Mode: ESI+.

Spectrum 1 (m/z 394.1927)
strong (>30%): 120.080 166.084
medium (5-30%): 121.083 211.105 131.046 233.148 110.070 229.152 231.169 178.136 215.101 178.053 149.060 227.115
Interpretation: By mass alone: 120.080 C8H10N+. Commonly read as 120.080 (phenylalanine immonium), though other structures fit. No confident formula. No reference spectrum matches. Observed at 51 s.

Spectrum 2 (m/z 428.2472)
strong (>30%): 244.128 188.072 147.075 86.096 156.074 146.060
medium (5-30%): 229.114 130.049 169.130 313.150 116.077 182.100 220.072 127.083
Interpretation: By mass alone: 147.075 C5H11N2O3+, 86.096 C5H12N+. Commonly read as 86.096 (leucine or isoleucine immonium), though other structures fit. No confident formula. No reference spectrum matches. Observed at 139 s.

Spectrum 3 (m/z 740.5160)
strong (>30%): 164.008 [C2H8NNaO4P+] 120.964 603.528 [C37H72NaO4+] 599.504 738.500 697.471 [C37H71NaO8P+] 597.487 576.499
medium (5-30%): 740.522 [C39H76NNaO8P+ precursor] 415.217 600.508 575.505 [C37H67O4+] 219.078 537.500
Interpretation: A weak lead: PE 34:1, C39H76NO8P, [M+Na]+. A better scan would help confirm this. (p = 0.64). Observed at 495 s.

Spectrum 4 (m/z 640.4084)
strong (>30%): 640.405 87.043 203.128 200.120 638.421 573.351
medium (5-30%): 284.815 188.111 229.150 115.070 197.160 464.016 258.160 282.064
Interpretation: By mass alone: 87.043 C4H7O2+. No confident formula. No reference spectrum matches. Observed at 567 s.

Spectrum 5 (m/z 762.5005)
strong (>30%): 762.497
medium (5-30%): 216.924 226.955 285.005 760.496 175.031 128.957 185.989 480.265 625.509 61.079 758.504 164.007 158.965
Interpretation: Best ion formula, uncertain: C41H74NNaO8P+. This ion alone may not settle the call. Observed at 722 s.

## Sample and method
Organism listed for the study: Homo sapiens
Mass spectrometer: maXis
Preparation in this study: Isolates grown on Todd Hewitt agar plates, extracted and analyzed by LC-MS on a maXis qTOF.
Run details: material: clinical isolate from cystic fibrosis patient; medium: Todd Hewitt agar
Study: CF Strains Todd Hewitt Agar
